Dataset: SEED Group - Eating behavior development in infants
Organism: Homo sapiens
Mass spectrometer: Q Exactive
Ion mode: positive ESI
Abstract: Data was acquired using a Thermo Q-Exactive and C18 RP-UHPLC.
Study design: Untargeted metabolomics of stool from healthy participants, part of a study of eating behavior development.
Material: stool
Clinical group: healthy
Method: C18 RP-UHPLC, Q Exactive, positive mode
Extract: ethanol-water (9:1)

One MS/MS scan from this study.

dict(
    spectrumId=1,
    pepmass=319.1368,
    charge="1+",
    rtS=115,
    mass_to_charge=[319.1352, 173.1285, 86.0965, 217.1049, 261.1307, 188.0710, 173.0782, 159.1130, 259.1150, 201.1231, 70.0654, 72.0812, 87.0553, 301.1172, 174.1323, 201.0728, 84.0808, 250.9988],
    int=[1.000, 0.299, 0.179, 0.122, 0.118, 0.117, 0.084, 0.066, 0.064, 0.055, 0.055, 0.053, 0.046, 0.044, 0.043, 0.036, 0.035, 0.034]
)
Losses from the precursor: C2H4O2 to 259.1150, C6H10O4 to 173.0782. Low-mass fragments fit 173.1285 C8H17N2O2+, 159.1130 C7H15N2O2+, 87.0553 C3H7N2O+, 86.0965 C5H12N+, 84.0808 C5H10N+, 72.0812 C4H10N+, 70.0654 C4H8N+. Candidate ion formulas, none certain: C10H19N6O6+ 0.26. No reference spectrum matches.
